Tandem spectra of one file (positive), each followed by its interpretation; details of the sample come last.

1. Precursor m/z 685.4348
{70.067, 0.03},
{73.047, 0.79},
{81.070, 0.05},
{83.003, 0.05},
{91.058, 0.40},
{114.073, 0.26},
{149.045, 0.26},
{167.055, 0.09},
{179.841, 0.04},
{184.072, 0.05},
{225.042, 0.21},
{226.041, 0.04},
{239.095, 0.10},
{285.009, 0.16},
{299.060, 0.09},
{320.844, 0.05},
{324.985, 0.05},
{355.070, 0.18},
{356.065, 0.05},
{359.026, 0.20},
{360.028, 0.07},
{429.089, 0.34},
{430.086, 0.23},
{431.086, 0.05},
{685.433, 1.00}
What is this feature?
Reads as siloxane background ion. Estimated probability 0.95. tR 5.1 min.

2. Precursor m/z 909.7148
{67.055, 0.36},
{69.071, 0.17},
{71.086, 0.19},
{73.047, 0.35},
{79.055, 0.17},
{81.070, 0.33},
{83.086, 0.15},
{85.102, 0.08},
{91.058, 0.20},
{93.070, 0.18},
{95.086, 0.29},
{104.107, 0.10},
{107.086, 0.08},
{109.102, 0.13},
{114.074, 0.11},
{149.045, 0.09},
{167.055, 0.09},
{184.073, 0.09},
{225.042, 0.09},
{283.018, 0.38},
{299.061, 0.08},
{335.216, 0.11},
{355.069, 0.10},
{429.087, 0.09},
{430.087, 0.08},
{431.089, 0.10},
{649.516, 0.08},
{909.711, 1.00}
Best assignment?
By mass alone: 109.102 C8H13+, 107.086 C8H11+, 104.107 C5H14NO+, 95.086 C7H11+, 93.070 C7H9+, 85.102 C6H13+, 83.086 C6H11+, 81.070 C6H9+, 79.055 C6H7+, 71.086 C5H11+, 69.071 C5H9+, 67.055 C5H7+. No confident formula. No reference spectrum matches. tR 5.2 min.

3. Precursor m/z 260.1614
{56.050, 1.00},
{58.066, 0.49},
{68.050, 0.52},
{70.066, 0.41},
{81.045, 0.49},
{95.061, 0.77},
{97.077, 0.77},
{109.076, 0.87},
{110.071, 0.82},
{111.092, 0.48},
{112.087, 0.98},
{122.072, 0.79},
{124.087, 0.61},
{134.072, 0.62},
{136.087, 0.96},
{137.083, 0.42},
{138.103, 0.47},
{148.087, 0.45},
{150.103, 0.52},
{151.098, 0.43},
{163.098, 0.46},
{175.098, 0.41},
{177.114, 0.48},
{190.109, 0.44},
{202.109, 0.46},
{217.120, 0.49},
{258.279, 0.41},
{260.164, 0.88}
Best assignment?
Ion formula probably C12H18N7+. Another ion of the same compound would help confirm this. Estimated probability 0.76. tR 5.2 min.
Peaks: 56.050: C3H6N+ | 58.066: C3H8N+ | 68.050: C4H6N+ | 70.066: C4H8N+ | 81.045: C4H5N2+ | 95.061: C5H7N2+ | 97.077: C5H9N2+ | 109.076: C6H9N2+ | 110.071: C5H8N3+ | 111.092: C6H11N2+ | 112.087: C5H10N3+ | 122.072: C6H8N3+ | 124.087: C6H10N3+ | 134.072: C7H8N3+ | 136.087: C7H10N3+ | 137.083: C6H9N4+ | 138.103: C7H12N3+ | 148.087: C8H10N3+ | 150.103: C8H12N3+ | 151.098: C7H11N4+ | 163.098: C8H11N4+ | 175.098: C9H11N4+ | 190.109: C9H12N5+ | 202.109: C10H12N5+ | 217.120: C10H13N6+ | 260.164: precursor

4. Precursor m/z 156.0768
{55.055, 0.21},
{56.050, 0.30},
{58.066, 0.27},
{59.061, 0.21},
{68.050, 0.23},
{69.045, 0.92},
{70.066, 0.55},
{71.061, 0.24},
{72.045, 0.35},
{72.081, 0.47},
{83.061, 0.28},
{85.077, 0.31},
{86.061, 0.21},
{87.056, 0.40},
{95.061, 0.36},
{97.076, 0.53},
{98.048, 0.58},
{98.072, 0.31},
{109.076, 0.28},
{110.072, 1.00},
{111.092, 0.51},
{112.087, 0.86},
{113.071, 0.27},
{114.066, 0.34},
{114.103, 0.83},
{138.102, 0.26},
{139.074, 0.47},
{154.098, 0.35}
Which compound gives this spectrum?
Tentatively histidine, NC(Cc1c[nH]cn1)C(=O)O (C6H9N3O2, [M+H]+). Estimated probability 0.59. tR 5.1 min.
Peaks: 55.055: C4H7+ | 56.050: C3H6N+ | 58.066: C3H8N+ | 59.061: C2H7N2+ | 68.050: C4H6N+ | 69.045: C3H5N2+ | 70.066: C4H8N+ | 71.061: C3H7N2+ | 72.045: C3H6NO+ | 72.081: C4H10N+ | 83.061: C4H7N2+ | 85.077: C4H9N2+ | 86.061: C4H8NO+ | 87.056: C3H7N2O+ | 95.061: C5H7N2+ | 97.076: C5H9N2+ | 98.072: C4H8N3+ | 110.072: C5H8N3+ | 112.087: C5H10N3+ | 113.071: C5H9N2O+ | 114.066: C4H8N3O+ | 139.074: C6H9N3O+•
Ranked candidates for C6H9N3O2 [M+H]+: histidine, NC(Cc1c[nH]cn1)C(=O)O: 0.59 | something else: 0.41

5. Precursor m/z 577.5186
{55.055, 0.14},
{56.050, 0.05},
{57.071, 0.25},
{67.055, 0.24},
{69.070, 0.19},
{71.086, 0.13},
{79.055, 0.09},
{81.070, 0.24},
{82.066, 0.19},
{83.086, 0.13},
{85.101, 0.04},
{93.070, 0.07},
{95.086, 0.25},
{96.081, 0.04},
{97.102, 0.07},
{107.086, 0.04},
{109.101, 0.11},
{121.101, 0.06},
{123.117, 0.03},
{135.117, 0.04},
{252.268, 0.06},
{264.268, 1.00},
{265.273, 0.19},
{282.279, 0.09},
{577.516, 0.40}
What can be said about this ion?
Ion formula probably C37H69O4+. Estimated probability 0.77. tR 5.2 min.
Peaks: 55.055: C4H7+ | 57.071: C4H9+ | 67.055: C5H7+ | 69.070: C5H9+ | 71.086: C5H11+ | 79.055: C6H7+ | 81.070: C6H9+ | 83.086: C6H11+ | 85.101: C6H13+ | 93.070: C7H9+ | 95.086: C7H11+ | 97.102: C7H13+ | 107.086: C8H11+ | 109.101: C8H13+ | 121.101: C9H13+ | 577.516: precursor

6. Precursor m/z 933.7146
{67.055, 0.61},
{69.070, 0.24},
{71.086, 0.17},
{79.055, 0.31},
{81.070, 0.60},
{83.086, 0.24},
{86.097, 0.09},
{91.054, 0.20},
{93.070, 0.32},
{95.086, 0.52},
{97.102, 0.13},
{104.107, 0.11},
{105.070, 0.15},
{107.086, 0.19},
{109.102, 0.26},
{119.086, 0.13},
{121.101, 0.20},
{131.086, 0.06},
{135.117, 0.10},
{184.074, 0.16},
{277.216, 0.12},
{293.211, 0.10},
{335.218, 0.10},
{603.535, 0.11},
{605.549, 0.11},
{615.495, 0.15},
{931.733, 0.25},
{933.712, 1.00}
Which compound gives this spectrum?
By mass alone: 135.117 C10H15+, 131.086 C10H11+, 121.101 C9H13+, 119.086 C9H11+, 109.102 C8H13+, 107.086 C8H11+, 105.070 C8H9+, 104.107 C5H14NO+, 97.102 C7H13+, 95.086 C7H11+, 93.070 C7H9+, 91.054 C7H7+, 86.097 C5H12N+, 83.086 C6H11+, 81.070 C6H9+, 79.055 C6H7+, 71.086 C5H11+, 69.070 C5H9+, 67.055 C5H7+. No confident formula. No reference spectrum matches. tR 5.1 min.

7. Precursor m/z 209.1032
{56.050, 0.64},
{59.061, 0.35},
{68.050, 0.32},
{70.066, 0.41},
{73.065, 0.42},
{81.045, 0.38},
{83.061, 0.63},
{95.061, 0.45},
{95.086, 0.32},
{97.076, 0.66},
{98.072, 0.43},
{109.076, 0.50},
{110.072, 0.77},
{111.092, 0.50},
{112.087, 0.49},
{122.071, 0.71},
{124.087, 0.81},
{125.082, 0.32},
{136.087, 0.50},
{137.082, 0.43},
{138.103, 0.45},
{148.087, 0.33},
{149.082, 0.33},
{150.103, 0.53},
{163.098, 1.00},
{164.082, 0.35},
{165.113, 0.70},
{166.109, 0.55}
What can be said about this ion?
Composition C9H13N4O2+; not identified further. This scan alone may not settle the call. Estimated probability 0.97. tR 5.1 min.
Peaks: 56.050: C3H6N+ | 59.061: C2H7N2+ | 68.050: C4H6N+ | 70.066: C4H8N+ | 73.065: C4H9O+ | 81.045: C4H5N2+ | 83.061: C4H7N2+ | 95.061: C5H7N2+ | 95.086: C7H11+ | 97.076: C5H9N2+ | 98.072: C4H8N3+ | 109.076: C6H9N2+ | 110.072: C5H8N3+ | 111.092: C6H11N2+ | 112.087: C5H10N3+ | 122.071: C6H8N3+ | 124.087: C6H10N3+ | 125.082: C5H9N4+ | 136.087: C7H10N3+ | 137.082: C6H9N4+ | 138.103: C7H12N3+ | 148.087: C8H10N3+ | 149.082: C7H9N4+ | 150.103: C8H12N3+ | 163.098: C8H11N4+ | 164.082: C8H10N3O+ | 165.113: C8H13N4+
Ranked candidates for C9H14N4O3 [M+H-H2O]+: Carnosine, NCCC(=O)NC(Cc1cnc[nH]1)C(=O)O: 0.20 | something else: 0.80

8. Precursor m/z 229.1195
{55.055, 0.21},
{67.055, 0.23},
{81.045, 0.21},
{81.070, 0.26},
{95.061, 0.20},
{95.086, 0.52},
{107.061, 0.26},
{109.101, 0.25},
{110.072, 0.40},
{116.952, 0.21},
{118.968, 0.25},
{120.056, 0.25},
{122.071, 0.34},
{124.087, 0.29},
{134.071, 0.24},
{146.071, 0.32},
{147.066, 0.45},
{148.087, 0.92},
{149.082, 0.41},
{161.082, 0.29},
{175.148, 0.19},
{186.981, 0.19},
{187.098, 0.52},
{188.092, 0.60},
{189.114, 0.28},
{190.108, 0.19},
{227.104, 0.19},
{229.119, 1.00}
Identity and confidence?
Ion formula probably C13H18NaO2+. Another ion of the same compound would help confirm this. tR 5.2 min.

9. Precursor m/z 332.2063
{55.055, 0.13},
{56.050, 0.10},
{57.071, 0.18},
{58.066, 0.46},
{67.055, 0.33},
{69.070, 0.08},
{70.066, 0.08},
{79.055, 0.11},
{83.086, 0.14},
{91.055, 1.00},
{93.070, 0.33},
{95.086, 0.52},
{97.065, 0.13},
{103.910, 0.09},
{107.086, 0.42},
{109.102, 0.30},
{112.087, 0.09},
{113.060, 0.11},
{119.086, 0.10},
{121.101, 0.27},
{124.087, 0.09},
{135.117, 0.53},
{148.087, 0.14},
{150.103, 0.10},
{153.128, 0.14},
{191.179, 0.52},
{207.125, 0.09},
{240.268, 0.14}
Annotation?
Ion formula probably C16H30NO6+. This spectrum alone may not be enough to confirm it. Estimated probability 0.60. tR 5.2 min.
Peaks: 55.055: C4H7+ | 56.050: C3H6N+ | 57.071: C4H9+ | 58.066: C3H8N+ | 67.055: C5H7+ | 69.070: C5H9+ | 70.066: C4H8N+ | 79.055: C6H7+ | 83.086: C6H11+ | 91.055: C7H7+ | 93.070: C7H9+ | 95.086: C7H11+ | 97.065: C6H9O+ | 107.086: C8H11+ | 109.102: C8H13+ | 113.060: C6H9O2+ | 119.086: C9H11+ | 121.101: C9H13+ | 135.117: C10H15+ | 153.128: C10H17O+ | 191.179: C14H23+

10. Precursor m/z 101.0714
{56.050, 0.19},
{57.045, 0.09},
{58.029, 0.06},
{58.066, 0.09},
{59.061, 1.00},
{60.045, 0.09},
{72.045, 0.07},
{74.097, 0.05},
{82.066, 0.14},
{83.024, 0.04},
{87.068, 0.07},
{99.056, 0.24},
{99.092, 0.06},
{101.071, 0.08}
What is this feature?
Ion C4H9N2O+, likely [M+H]+ of C4H8N2O; structure open. Estimated probability 0.82. tR 5.1 min.
Peaks: 56.050: C3H6N+ | 57.045: C2H5N2+ | 58.029: C2H4NO+ | 58.066: C3H8N+ | 59.061: C2H7N2+ | 60.045: C2H6NO+ | 72.045: C3H6NO+ | 101.071: precursor

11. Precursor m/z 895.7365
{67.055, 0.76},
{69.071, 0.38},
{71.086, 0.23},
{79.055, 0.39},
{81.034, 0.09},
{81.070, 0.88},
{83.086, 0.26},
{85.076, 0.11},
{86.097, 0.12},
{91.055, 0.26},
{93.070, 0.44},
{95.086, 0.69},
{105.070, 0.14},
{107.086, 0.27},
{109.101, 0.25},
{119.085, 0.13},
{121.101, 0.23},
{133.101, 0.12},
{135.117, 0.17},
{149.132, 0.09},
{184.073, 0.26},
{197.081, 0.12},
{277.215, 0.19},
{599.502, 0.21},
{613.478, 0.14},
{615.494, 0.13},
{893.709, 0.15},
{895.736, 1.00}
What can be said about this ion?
By mass alone: 149.132 C11H17+, 135.117 C10H15+, 133.101 C10H13+, 121.101 C9H13+, 119.085 C9H11+, 109.101 C8H13+, 107.086 C8H11+, 105.070 C8H9+, 95.086 C7H11+, 93.070 C7H9+, 91.055 C7H7+, 86.097 C5H12N+, 85.076 C4H9N2+, 83.086 C6H11+, 81.070 C6H9+, 81.034 C5H5O+, 79.055 C6H7+, 71.086 C5H11+, 69.071 C5H9+, 67.055 C5H7+. No confident formula. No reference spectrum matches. tR 5.1 min.

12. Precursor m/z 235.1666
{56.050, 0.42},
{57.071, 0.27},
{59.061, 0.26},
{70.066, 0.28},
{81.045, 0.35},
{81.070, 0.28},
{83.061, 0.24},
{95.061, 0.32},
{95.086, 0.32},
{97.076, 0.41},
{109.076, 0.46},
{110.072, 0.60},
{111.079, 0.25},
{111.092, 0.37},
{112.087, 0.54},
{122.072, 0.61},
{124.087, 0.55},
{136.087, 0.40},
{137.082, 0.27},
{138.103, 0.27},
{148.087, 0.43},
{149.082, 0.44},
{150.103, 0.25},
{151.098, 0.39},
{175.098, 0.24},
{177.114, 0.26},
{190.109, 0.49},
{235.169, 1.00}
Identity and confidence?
Ion formula probably C11H19N6+. Another ion of the same compound would help confirm this. Estimated probability 0.87. tR 5.3 min.
Peaks: 56.050: C3H6N+ | 57.071: C4H9+ | 59.061: C2H7N2+ | 70.066: C4H8N+ | 81.045: C4H5N2+ | 81.070: C6H9+ | 83.061: C4H7N2+ | 95.061: C5H7N2+ | 95.086: C7H11+ | 97.076: C5H9N2+ | 109.076: C6H9N2+ | 110.072: C5H8N3+ | 111.092: C6H11N2+ | 112.087: C5H10N3+ | 122.072: C6H8N3+ | 124.087: C6H10N3+ | 136.087: C7H10N3+ | 137.082: C6H9N4+ | 138.103: C7H12N3+ | 148.087: C8H10N3+ | 149.082: C7H9N4+ | 150.103: C8H12N3+ | 151.098: C7H11N4+ | 175.098: C9H11N4+ | 190.109: C9H12N5+ | 235.169: precursor

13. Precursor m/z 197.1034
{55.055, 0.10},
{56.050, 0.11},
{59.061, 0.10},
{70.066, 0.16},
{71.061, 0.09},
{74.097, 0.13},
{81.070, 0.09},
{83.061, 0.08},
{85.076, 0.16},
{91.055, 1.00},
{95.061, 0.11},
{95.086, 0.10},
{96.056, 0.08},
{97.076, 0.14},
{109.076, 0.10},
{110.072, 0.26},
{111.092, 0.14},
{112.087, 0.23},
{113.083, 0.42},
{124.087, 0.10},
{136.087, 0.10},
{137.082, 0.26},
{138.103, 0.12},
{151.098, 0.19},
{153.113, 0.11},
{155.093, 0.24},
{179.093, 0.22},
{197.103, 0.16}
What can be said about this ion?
Ion C8H13N4O2+, likely [M+H]+ of C8H12N4O2; structure open. This scan alone may not settle the call. Estimated probability 0.84. tR 5.3 min.
Peaks: 55.055: C4H7+ | 56.050: C3H6N+ | 59.061: C2H7N2+ | 70.066: C4H8N+ | 71.061: C3H7N2+ | 81.070: C6H9+ | 83.061: C4H7N2+ | 85.076: C4H9N2+ | 95.061: C5H7N2+ | 96.056: C4H6N3+ | 97.076: C5H9N2+ | 109.076: C6H9N2+ | 110.072: C5H8N3+ | 111.092: C6H11N2+ | 112.087: C5H10N3+ | 113.083: C4H9N4+ | 124.087: C6H10N3+ | 136.087: C7H10N3+ | 137.082: C6H9N4+ | 138.103: C7H12N3+ | 151.098: C7H11N4+ | 153.113: C7H13N4+ | 155.093: C6H11N4O+ | 179.093: C8H11N4O+ | 197.103: precursor

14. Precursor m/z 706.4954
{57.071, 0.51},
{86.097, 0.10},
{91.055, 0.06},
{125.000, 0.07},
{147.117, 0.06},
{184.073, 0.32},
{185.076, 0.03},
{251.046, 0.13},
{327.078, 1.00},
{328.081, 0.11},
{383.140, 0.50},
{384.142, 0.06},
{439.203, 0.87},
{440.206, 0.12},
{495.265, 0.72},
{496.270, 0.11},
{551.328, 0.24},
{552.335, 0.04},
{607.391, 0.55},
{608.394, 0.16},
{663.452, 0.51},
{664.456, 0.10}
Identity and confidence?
By mass alone: 147.117 C11H15+, 91.055 C7H7+, 86.097 C5H12N+, 57.071 C4H9+. No confident formula. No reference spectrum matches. tR 5.2 min.

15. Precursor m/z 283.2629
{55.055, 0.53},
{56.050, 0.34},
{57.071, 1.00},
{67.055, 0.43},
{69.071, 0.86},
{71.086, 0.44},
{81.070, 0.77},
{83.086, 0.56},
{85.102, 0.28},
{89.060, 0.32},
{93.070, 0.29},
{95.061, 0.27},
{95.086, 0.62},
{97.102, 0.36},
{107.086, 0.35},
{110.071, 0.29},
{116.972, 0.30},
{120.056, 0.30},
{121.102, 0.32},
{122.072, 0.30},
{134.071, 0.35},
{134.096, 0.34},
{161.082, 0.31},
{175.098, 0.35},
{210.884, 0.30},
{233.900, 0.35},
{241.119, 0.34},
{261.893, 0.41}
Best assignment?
Ion C18H35O2+, likely [M+H]+ of C18H34O2; structure open. Estimated probability 0.79. tR 5.1 min.
Peaks: 55.055: C4H7+ | 57.071: C4H9+ | 67.055: C5H7+ | 69.071: C5H9+ | 71.086: C5H11+ | 81.070: C6H9+ | 83.086: C6H11+ | 85.102: C6H13+ | 93.070: C7H9+ | 95.086: C7H11+ | 97.102: C7H13+ | 107.086: C8H11+ | 121.102: C9H13+

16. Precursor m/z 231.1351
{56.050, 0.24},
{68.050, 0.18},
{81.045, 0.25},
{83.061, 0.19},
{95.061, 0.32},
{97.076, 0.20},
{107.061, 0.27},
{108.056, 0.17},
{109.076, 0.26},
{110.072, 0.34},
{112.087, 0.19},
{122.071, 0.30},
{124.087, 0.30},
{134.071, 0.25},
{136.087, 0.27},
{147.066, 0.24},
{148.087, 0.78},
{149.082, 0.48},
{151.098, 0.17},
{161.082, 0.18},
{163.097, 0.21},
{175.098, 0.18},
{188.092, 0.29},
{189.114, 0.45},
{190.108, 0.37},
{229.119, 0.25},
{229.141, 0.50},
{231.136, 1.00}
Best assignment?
Ion formula probably C11H15N6+. Another ion of the same compound would help confirm this. Estimated probability 0.89. tR 5.2 min.
Peaks: 56.050: C3H6N+ | 68.050: C4H6N+ | 81.045: C4H5N2+ | 83.061: C4H7N2+ | 95.061: C5H7N2+ | 97.076: C5H9N2+ | 107.061: C6H7N2+ | 108.056: C5H6N3+ | 109.076: C6H9N2+ | 110.072: C5H8N3+ | 112.087: C5H10N3+ | 122.071: C6H8N3+ | 124.087: C6H10N3+ | 134.071: C7H8N3+ | 136.087: C7H10N3+ | 147.066: C7H7N4+ | 148.087: C8H10N3+ | 149.082: C7H9N4+ | 151.098: C7H11N4+ | 161.082: C8H9N4+ | 163.097: C8H11N4+ | 175.098: C9H11N4+ | 189.114: C10H13N4+ | 190.108: C9H12N5+ | 231.136: precursor

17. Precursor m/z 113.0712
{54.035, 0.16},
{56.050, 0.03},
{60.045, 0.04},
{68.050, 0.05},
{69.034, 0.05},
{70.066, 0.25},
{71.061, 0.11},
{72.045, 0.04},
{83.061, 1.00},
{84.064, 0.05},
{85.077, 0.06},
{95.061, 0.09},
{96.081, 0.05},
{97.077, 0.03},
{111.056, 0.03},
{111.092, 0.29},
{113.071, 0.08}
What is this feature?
Ion C5H9N2O+, likely [M+H]+ of C5H8N2O; structure open. Estimated probability 0.74. tR 5.2 min.
Peaks: 54.035: C3H4N+ | 60.045: C2H6NO+ | 68.050: C4H6N+ | 69.034: C4H5O+ | 70.066: C4H8N+ | 71.061: C3H7N2+ | 83.061: C4H7N2+ | 85.077: C4H9N2+ | 95.061: C5H7N2+ | 113.071: precursor
Ranked candidates for C5H8N2O [M+H]+: 2H-pyrimidin-1-ylmethanol, OCN1C=CC=NC1: 0.05 | 3-(2-oxoethylamino)propanenitrile, N#CCCNCC=O: 0.05 | something else: 0.90

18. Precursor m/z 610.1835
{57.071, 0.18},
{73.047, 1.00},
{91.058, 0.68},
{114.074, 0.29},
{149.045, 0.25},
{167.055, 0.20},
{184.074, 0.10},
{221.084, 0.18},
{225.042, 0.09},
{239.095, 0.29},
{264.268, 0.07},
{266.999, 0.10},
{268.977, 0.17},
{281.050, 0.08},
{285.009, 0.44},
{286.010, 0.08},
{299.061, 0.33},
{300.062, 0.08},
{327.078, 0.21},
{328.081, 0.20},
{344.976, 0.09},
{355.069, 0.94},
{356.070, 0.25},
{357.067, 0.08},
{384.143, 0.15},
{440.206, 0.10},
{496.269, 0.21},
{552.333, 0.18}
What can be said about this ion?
Reads as siloxane background ion. Estimated probability 0.95. tR 5.0 min.

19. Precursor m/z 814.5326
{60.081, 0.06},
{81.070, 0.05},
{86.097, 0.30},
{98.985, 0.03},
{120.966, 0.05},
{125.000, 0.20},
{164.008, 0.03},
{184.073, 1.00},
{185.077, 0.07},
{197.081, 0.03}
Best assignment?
Ion formula probably C45H78NNaO8P+. Another ion of the same compound would help confirm this. Estimated probability 0.77. tR 5.0 min.
Peaks: 60.081: C3H10N+ | 81.070: C6H9+ | 86.097: C5H12N+

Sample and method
Species: Mus musculus
Mass spectrometer: Q Exactive
Sample: extract: methanol-water (1:1); material: heart slices; latitude and longitude as deposited: 35.19 N, 97.44 W; method: C8 column, positive mode, Q Exactive
Title: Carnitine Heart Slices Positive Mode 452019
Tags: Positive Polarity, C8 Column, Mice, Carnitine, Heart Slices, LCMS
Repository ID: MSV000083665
